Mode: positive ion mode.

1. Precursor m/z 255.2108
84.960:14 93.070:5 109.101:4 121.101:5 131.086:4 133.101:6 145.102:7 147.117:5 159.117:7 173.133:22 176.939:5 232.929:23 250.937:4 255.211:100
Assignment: The ion is C19H27+. (p = 1.00). Elutes at 2.9 min.
Peak formulas, by exact mass: m/z 255.211 precursor; m/z 173.133 C13H17+ (loss of C6H10); m/z 159.117 C12H15+ (loss of C7H12); m/z 147.117 C11H15+; m/z 145.102 C11H13+; m/z 133.101 C10H13+; m/z 131.086 C10H11+; m/z 121.101 C9H13+; m/z 109.101 C8H13+; m/z 93.070 C7H9+
Structure candidates for C19H30O2 [M+H-2H2O]+, most likely first: CC12C=CCC1C1C(O)CC3CC(O)CCC3(C)C1CC2, p=0.07; CC12C=CC3C(CCC4CC(O)CCC43C)C1CCC2O, p=0.05; Cetadiol, CC12CCC3C(CC=C4CC(O)CCC43C)C1CC(O)C2, p=0.03; other, p=0.85

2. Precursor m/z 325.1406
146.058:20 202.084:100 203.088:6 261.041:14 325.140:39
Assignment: Tentative composition C18H22NaO4+. This ion alone may not settle the call. Some main peaks are unassigned, so the spectrum may be mixed. Elutes at 3.2 min.

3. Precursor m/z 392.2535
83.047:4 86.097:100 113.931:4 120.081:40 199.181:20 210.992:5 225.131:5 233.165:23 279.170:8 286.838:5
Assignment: Tentatively Leu-Leu-Phe, CC(C)CC(N)C(=O)NC(CC(C)C)C(=O)NC(Cc1ccccc1)C(=O)O or a related isomer (C21H33N3O4, [M+H]+). Class: Polypeptides. (p = 0.52). Elutes at 3.3 min.
Peak formulas, by exact mass: m/z 279.170 C15H23N2O3+; m/z 233.165 C14H21N2O+; m/z 199.181 C11H23N2O+; m/z 120.081 C8H10N+; m/z 86.097 C5H12N+
Structure candidates for C21H33N3O4 [M+H]+, most likely first: Leu-Leu-Phe, CC(C)CC(N)C(=O)NC(CC(C)C)C(=O)NC(Cc1ccccc1)C(=O)O, p=0.21; Ile-Leu-Phe, CCC(C)C(N)C(=O)NC(CC(C)C)C(=O)NC(Cc1ccccc1)C(=O)O, p=0.05; Leu-Ile-Phe, CCC(C)C(NC(=O)C(N)CC(C)C)C(=O)NC(Cc1ccccc1)C(=O)O, p=0.05; Ile-Ile-Phe, CCC(C)C(N)C(=O)NC(C(=O)NC(Cc1ccccc1)C(=O)O)C(C)CC, p=0.04; other, p=0.65

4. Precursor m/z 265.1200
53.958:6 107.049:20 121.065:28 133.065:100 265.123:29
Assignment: Tentative composition C18H17O2+. (p = 0.80). Elutes at 3.4 min.
Peak formulas, by exact mass: m/z 265.123 precursor; m/z 133.065 C9H9O+; m/z 121.065 C8H9O+; m/z 107.049 C7H7O+

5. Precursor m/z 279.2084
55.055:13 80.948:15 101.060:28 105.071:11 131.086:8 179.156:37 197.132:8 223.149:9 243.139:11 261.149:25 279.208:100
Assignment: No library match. Formula: undetermined. Fragments with one fitting formula: 131.086 C10H11+, 105.071 C8H9+, 101.060 C5H9O2+, 55.055 C4H7+. Elutes at 3.5 min.

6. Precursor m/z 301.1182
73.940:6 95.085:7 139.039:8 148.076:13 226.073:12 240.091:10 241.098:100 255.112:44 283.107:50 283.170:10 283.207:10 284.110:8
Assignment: Ion C16H17N2O4+, likely [M+H]+ of C16H16N2O4; structure open. (p = 0.88). Elutes at 3.6 min.
Peak formulas, by exact mass: m/z 255.112 C15H15N2O2+ (loss of CH2O2); m/z 241.098 C14H13N2O2+ (loss of C2H4O2); m/z 226.073 C13H10N2O2+•; m/z 148.076 C9H10NO+; m/z 139.039 C7H7O3+; m/z 95.085 C7H11+
Structure candidates for C16H16N2O4 [M+H]+, most likely first: C=CC1=C(C)C(=CC2=NC(=O)C(CCC(=O)O)=C2C)NC1=O, p=0.15; other, p=0.85

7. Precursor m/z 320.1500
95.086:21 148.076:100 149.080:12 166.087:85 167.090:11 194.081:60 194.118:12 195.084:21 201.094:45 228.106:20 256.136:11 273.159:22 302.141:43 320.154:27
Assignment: Tentative composition C17H22NO5+. The call may need more than this one scan. (p = 0.64). Elutes at 3.6 min.
Peak formulas, by exact mass: m/z 194.118 C11H16NO2+; m/z 194.081 C10H12NO3+; m/z 166.087 C9H12NO2+; m/z 148.076 C9H10NO+; m/z 95.086 C7H11+

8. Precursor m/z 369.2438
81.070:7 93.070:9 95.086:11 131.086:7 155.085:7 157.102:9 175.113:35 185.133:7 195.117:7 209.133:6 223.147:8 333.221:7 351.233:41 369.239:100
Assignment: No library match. Formula: undetermined. Precursor loses H2O to 351.233. Fragments with one fitting formula: 157.102 C12H13+, 155.085 C12H11+, 131.086 C10H11+, 95.086 C7H11+, 93.070 C7H9+, 81.070 C6H9+. Elutes at 3.7 min.

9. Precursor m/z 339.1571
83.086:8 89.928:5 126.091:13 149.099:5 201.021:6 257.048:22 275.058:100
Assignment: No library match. Formula: undetermined. Fragments with one fitting formula: 126.091 C7H12NO+, 83.086 C6H11+. Elutes at 3.7 min.

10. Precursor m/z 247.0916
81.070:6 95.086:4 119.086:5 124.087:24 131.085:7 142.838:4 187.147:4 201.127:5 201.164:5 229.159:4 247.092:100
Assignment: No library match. Formula: undetermined. Fragments with one fitting formula: 131.085 C10H11+, 124.087 C6H10N3+, 119.086 C9H11+, 95.086 C7H11+, 81.070 C6H9+. Elutes at 3.7 min.

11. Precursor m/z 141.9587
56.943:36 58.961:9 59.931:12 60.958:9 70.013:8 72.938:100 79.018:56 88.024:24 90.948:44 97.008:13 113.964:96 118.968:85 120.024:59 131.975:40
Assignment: Reads as inorganic or metal-containing ion. (p = 0.80). Elutes at 3.8 min.

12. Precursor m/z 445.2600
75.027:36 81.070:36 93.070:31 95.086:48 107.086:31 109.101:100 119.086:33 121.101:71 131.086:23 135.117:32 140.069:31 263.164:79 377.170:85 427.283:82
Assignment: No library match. Formula: undetermined. Fragments with one fitting formula: 135.117 C10H15+, 131.086 C10H11+, 121.101 C9H13+, 119.086 C9H11+, 109.101 C8H13+, 107.086 C8H11+, 95.086 C7H11+, 93.070 C7H9+, 81.070 C6H9+. Elutes at 4.1 min.

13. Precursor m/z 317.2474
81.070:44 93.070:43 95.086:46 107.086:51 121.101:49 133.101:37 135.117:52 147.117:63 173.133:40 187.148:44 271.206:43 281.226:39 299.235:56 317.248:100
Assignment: Ion C21H33O2+, likely [M+H]+ of C21H32O2; structure open. Class: Steroids and steroid derivatives. (p = 0.80). Elutes at 4.1 min.
Peak formulas, by exact mass: m/z 317.248 precursor; m/z 281.226 C21H29+ (loss of 2 H2O); m/z 271.206 C19H27O+ (loss of C2H6O); m/z 187.148 C14H19+; m/z 173.133 C13H17+; m/z 147.117 C11H15+; m/z 135.117 C10H15+; m/z 133.101 C10H13+; m/z 121.101 C9H13+; m/z 107.086 C8H11+; m/z 95.086 C7H11+; m/z 93.070 C7H9+; m/z 81.070 C6H9+
Structure candidates, most likely first: CC(=O)C1=CCC2C3CCC4CC(O)CCC4(C)C3CCC12C as [M+H]+, p=0.23; CC(=O)C1(O)CCC2C3CCC4CC(O)CCC4(C)C3CCC21C as [M+H-H2O]+, p=0.05; 3alpha,12alpha-Dihydroxy-5beta-pregnan-20-one, CC(=O)C1CCC2C3CCC4CC(O)CCC4(C)C3CC(O)C12C as [M+H-H2O]+, p=0.03; other, p=0.69

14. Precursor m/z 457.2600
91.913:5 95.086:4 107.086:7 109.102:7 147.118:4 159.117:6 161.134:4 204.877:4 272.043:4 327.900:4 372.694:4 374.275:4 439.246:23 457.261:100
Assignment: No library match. Formula: undetermined. Fragments with one fitting formula: 159.117 C12H15+, 147.118 C11H15+, 109.102 C8H13+, 107.086 C8H11+, 95.086 C7H11+. Elutes at 4.2 min.

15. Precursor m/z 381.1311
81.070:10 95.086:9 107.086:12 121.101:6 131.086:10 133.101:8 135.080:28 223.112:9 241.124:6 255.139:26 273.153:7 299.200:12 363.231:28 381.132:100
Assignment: Tentative composition C20H22NaO6+. (p = 0.65). Elutes at 4.2 min.
Peak formulas, by exact mass: m/z 381.132 precursor; m/z 255.139 C17H19O2+; m/z 223.112 C16H15O+; m/z 135.080 C9H11O+; m/z 133.101 C10H13+; m/z 131.086 C10H11+; m/z 121.101 C9H13+; m/z 107.086 C8H11+; m/z 95.086 C7H11+; m/z 81.070 C6H9+

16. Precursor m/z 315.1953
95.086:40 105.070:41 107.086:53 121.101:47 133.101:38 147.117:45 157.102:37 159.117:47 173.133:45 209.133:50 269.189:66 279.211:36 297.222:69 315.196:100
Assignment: The ion is C20H27O3+. (p = 1.00). Elutes at 4.3 min.
Peak formulas, by exact mass: m/z 315.196 precursor; m/z 269.189 C19H25O+ (loss of CH2O2); m/z 209.133 C16H17+; m/z 173.133 C13H17+; m/z 159.117 C12H15+; m/z 157.102 C12H13+; m/z 147.117 C11H15+; m/z 133.101 C10H13+; m/z 121.101 C9H13+; m/z 107.086 C8H11+; m/z 105.070 C8H9+; m/z 95.086 C7H11+

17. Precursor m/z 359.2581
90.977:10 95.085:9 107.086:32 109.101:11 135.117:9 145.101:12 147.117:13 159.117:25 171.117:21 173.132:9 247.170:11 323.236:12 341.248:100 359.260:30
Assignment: [M+H-2H2O]+ of C23H38O5, probably Norcholic acid, CC(CC(=O)O)C1CCC2C3C(O)CC4CC(O)CCC4(C)C3CC(O)C12C. Class: Steroids and steroid derivatives. (p = 0.74). Elutes at 4.5 min.
Peak formulas, by exact mass: m/z 359.260 precursor; m/z 341.248 C23H33O2+ (loss of H2O); m/z 323.236 C23H31O+ (loss of 2 H2O); m/z 247.170 C16H23O2+; m/z 173.132 C13H17+; m/z 171.117 C13H15+; m/z 159.117 C12H15+; m/z 147.117 C11H15+; m/z 145.101 C11H13+; m/z 135.117 C10H15+; m/z 109.101 C8H13+; m/z 107.086 C8H11+; m/z 95.085 C7H11+
Structure candidates for C23H38O5 [M+H-2H2O]+, most likely first: Norcholic acid, CC(CC(=O)O)C1CCC2C3C(O)CC4CC(O)CCC4(C)C3CC(O)C12C, p=0.74; Noravicholic acid, CC(CC(=O)O)C1C(O)CC2C3C(O)CC4CC(O)CCC4(C)C3CCC21C, p=0.05; other, p=0.21

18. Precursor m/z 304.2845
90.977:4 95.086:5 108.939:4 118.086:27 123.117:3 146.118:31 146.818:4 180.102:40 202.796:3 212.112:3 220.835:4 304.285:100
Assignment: Ion C17H38NO3+, likely [M+H]+ of C17H37NO3; structure open. A better scan would help confirm this. (p = 0.86). Elutes at 4.7 min.
Peak formulas, by exact mass: m/z 304.285 precursor; m/z 146.118 C7H16NO2+; m/z 123.117 C9H15+; m/z 118.086 C5H12NO2+; m/z 95.086 C7H11+
Structure candidates for C17H37NO3 [M+H]+, most likely first: 2-[3-decoxypropyl(2-hydroxyethyl)amino]ethanol, CCCCCCCCCCOCCCN(CCO)CCO, p=0.29; 2-[2-hydroxyethyl-[3-(8-methylnonoxy)propyl]amino]ethanol, CC(C)CCCCCCCOCCCN(CCO)CCO, p=0.08; other, p=0.63

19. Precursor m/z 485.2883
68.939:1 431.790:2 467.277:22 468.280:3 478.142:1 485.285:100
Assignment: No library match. Candidate ion formulas, none certain: C22H46O9P+ (48% of fragment height); C27H42NaO6+ (48% of fragment height). Top candidate: [M+H]+ of C22H45O9P. Elutes at 4.7 min.

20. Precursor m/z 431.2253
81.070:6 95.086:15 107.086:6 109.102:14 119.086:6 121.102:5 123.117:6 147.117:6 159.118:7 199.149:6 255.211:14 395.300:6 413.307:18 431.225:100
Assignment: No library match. Formula: undetermined. Fragments with one fitting formula: 147.117 C11H15+, 123.117 C9H15+, 121.102 C9H13+, 119.086 C9H11+, 109.102 C8H13+, 107.086 C8H11+, 95.086 C7H11+, 81.070 C6H9+. Elutes at 4.7 min.

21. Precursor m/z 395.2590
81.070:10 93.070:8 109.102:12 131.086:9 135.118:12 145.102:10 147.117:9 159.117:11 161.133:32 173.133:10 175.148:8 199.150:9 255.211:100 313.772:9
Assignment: Tentative composition C26H35O3+. This ion alone may not settle the call. (p = 0.69). Elutes at 4.9 min.
Peak formulas, by exact mass: m/z 255.211 C19H27+; m/z 175.148 C13H19+; m/z 173.133 C13H17+; m/z 161.133 C12H17+; m/z 159.117 C12H15+; m/z 147.117 C11H15+; m/z 145.102 C11H13+; m/z 135.118 C10H15+; m/z 131.086 C10H11+; m/z 109.102 C8H13+; m/z 93.070 C7H9+; m/z 81.070 C6H9+

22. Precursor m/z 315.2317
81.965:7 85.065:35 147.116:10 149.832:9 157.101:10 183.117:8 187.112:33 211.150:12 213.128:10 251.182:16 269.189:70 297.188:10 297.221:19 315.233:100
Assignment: Tentative composition C21H31O2+. Elutes at 5.0 min.

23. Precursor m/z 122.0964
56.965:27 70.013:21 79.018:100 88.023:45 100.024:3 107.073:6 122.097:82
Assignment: Tentative composition C8H12N+. This ion alone may not settle the call. Some main peaks are unassigned, so the spectrum may be mixed. Elutes at 5.0 min.

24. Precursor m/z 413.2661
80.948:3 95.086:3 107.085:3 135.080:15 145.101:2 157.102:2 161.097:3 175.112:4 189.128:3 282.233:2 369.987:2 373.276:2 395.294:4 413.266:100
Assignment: Tentatively 3a,7k-chenodeoxy-cholic-acid, CC(CCC(=O)O)C1CCC2C3C(=O)CC4CC(O)CCC4(C)C3CCC12C or a related isomer (C24H38O4, [M+Na]+). (p = 0.61). Elutes at 5.4 min.
Peak formulas, by exact mass: m/z 413.266 precursor; m/z 373.276 C24H37O3+ (loss of HNaO); m/z 189.128 C13H17O+; m/z 175.112 C12H15O+; m/z 161.097 C11H13O+; m/z 157.102 C12H13+; m/z 145.101 C11H13+; m/z 135.080 C9H11O+; m/z 107.085 C8H11+; m/z 95.086 C7H11+
Structure candidates for C24H38O4 [M+Na]+, most likely first: Apocholic acid, CC(CCC(=O)O)C1CCC2=C3CCC4CC(O)CCC4(C)C3CC(O)C21C, p=0.30; 3a,7k-chenodeoxy-cholic-acid, CC(CCC(=O)O)C1CCC2C3C(=O)CC4CC(O)CCC4(C)C3CCC12C, p=0.20; CC(CCC(=O)O)C1CCC2C3CC(=O)C4CC(O)CCC4(C)C3CCC12C, p=0.10; other, p=0.40

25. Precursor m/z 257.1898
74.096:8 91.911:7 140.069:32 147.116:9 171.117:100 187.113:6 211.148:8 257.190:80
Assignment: Tentative composition C18H25O+. (p = 0.63). Elutes at 5.4 min.
Peak formulas, by exact mass: m/z 257.190 precursor; m/z 211.148 C16H19+ (loss of C2H6O); m/z 171.117 C13H15+ (loss of C5H10O); m/z 147.116 C11H15+

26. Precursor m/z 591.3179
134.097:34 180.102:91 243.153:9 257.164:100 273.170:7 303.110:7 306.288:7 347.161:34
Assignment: Ion C33H43N4O6+, likely [M+H]+ of C33H42N4O6; structure open. Class: Tetrapyrroles and derivatives. (p = 0.94). Elutes at 5.5 min.
Peak formulas, by exact mass: m/z 347.161 C18H23N2O5+; m/z 303.110 C14H15N4O4+; m/z 273.170 C14H25O5+; m/z 180.102 C10H14NO2+; m/z 134.097 C9H12N+

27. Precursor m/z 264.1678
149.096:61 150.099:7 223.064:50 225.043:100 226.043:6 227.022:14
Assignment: Tentative composition C16H23O3+. The selected precursor is its M+1 isotope peak. Elutes at 5.9 min.

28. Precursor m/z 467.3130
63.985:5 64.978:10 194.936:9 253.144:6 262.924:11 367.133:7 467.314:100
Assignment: Tentative composition C28H44NaO4+. A better scan would help confirm this. Elutes at 6.6 min.

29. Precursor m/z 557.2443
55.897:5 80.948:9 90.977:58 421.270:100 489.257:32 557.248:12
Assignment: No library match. Formula: undetermined. Elutes at 6.8 min.

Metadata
Species: Rattus norvegicus
Instrument: Q Exactive
Preparation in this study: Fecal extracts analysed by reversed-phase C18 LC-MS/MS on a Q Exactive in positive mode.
Setting: normal light-dark cycle
Treatment: prebiotic diet
Material: feces
Data set: ONR Primary - Rat - fecal
Tags: ONR, Stool, metabolomics, sleep, GNPS
Repository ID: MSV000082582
